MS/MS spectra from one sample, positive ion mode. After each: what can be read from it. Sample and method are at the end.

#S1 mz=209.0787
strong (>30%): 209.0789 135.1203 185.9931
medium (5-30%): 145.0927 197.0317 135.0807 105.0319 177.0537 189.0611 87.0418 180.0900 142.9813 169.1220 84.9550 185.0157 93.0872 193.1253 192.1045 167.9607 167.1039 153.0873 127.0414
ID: Ion formula probably C9H14NaO4+. Another ion of the same compound would help confirm this. Much of the strong signal is not assigned to this ion. Eluted at 2.6 min.

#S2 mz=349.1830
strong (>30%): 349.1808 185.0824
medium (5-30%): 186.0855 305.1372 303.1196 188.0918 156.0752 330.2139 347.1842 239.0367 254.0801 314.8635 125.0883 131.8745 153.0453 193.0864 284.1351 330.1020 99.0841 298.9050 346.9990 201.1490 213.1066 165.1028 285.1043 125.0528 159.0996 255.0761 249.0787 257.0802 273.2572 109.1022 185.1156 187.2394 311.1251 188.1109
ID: The ion is C14H30NaO8+. Another ion of the same compound would help confirm this. Much of the strong signal is not assigned to this ion. Eluted at 2.6 min.

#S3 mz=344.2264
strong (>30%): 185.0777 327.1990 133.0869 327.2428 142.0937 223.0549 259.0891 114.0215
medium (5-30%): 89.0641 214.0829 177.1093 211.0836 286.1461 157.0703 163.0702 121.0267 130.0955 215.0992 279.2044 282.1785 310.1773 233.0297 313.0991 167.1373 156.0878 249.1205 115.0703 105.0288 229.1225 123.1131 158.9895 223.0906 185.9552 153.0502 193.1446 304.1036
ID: The ion is C14H34NO8+. A better scan would help confirm this. Much of the strong signal is not assigned to this ion. Eluted at 2.6 min.

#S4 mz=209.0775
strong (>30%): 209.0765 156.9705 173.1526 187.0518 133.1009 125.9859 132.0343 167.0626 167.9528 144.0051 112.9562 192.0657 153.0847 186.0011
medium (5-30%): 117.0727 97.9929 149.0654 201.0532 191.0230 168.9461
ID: Ion formula probably C9H14NaO4+. Another ion of the same compound would help confirm this. Much of the strong signal is not assigned to this ion. Eluted at 2.6 min.

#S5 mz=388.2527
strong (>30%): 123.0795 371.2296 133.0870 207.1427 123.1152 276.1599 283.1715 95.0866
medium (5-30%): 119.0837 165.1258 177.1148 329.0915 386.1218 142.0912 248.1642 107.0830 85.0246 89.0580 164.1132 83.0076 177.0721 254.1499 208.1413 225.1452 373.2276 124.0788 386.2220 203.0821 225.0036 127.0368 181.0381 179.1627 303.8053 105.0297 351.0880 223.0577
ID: Ion formula probably C16H38NO9+. A better scan would help confirm this. Much of the strong signal is not assigned to this ion. Eluted at 2.7 min.

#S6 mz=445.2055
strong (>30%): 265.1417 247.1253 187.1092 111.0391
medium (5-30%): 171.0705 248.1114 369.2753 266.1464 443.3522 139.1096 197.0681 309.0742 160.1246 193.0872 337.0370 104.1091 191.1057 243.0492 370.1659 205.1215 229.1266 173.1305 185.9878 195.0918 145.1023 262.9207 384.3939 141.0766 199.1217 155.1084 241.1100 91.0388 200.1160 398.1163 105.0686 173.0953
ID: Ion formula probably C21H33O10+. A better scan would help confirm this. Much of the strong signal is not assigned to this ion. Eluted at 2.7 min.

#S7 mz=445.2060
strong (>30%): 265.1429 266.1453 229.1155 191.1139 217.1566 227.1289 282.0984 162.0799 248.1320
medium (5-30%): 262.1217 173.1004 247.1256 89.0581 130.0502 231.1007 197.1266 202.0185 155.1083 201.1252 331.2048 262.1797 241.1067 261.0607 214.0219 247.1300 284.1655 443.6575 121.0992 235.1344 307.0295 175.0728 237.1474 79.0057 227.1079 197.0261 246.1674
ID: Ion formula probably C21H33O10+. A better scan would help confirm this. Much of the strong signal is not assigned to this ion. Eluted at 2.6 min.

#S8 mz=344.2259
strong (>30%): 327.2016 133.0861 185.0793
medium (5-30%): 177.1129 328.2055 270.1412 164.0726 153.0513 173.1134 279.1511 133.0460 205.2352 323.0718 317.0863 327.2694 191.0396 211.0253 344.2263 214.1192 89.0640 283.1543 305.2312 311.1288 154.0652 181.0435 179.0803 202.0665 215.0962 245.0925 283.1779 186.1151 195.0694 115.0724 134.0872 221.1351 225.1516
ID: Ion formula probably C14H34NO8+. A better scan would help confirm this. Much of the strong signal is not assigned to this ion. Eluted at 2.6 min.

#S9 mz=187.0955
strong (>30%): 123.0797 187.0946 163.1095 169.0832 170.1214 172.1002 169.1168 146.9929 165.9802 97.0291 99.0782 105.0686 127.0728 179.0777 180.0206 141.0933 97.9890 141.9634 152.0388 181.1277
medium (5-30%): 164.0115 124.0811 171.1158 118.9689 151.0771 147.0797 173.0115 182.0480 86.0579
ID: Ion formula probably C9H15O4+. Much of the strong signal is not assigned to this ion. Eluted at 2.7 min.

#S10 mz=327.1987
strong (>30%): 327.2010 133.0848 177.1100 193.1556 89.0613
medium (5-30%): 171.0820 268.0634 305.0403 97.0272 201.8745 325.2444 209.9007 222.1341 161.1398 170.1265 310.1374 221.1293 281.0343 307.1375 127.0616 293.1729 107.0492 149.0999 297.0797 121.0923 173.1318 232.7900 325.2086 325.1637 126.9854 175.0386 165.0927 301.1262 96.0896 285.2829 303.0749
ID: Ion formula probably C14H31O8+. A better scan would help confirm this. Much of the strong signal is not assigned to this ion. Eluted at 2.6 min.

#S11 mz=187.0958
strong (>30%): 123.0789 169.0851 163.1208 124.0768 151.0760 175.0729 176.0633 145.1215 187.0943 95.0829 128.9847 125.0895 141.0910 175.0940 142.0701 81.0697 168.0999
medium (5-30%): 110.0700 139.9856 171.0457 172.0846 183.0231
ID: Ion C9H15O4+, likely [M+H]+ of C9H14O4; structure open. Much of the strong signal is not assigned to this ion. Eluted at 2.7 min.

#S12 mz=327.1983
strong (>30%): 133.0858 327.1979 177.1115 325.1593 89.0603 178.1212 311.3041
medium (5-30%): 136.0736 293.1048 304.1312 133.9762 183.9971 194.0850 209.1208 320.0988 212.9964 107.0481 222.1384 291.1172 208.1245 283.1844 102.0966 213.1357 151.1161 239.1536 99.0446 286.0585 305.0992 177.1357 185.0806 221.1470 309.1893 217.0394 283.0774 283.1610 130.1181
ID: Ion formula probably C14H31O8+. A better scan would help confirm this. Much of the strong signal is not assigned to this ion. Eluted at 2.6 min.

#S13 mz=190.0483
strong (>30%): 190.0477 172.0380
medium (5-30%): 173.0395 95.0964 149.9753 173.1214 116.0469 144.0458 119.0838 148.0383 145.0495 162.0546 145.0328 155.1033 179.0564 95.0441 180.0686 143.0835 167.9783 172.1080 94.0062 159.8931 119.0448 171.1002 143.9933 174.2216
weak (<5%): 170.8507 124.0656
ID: Neutral losses: H2O to 172.0380, CO to 162.0546, C2H2O to 148.0383, C2H2O3 to 116.0469. No confident formula. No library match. Eluted at 2.6 min.

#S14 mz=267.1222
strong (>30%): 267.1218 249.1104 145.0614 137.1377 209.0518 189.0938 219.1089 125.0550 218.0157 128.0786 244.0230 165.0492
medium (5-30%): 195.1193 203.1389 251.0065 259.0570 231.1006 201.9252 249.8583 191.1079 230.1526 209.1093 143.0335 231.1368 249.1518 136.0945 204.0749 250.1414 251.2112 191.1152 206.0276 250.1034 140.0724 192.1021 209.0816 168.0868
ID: Ion formula probably C14H19O5+. Much of the strong signal is not assigned to this ion. Eluted at 2.6 min.

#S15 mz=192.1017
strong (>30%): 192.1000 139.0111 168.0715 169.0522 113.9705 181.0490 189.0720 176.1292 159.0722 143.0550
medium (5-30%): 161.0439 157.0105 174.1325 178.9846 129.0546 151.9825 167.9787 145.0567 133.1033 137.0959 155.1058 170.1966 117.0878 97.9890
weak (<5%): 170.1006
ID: Ion formula probably C11H14NO2+. Much of the strong signal is not assigned to this ion. Eluted at 2.7 min.

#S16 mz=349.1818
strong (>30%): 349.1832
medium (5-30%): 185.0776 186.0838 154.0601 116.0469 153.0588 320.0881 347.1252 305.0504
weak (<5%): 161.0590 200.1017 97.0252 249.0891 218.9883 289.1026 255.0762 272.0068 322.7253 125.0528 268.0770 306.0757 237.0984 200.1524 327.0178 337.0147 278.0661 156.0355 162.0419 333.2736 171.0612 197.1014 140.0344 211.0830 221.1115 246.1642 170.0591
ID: Ion formula probably C14H30NaO8+. Another ion of the same compound would help confirm this. Eluted at 2.6 min.

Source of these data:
Organism: Homo sapiens
Instrument: maXis
Sample metadata: clinical group: healthy; extract: ethanol-water (1:1); material: skin swab, thumb; method: C18 reverse phase, ESI positive, maXis Impact HD
Data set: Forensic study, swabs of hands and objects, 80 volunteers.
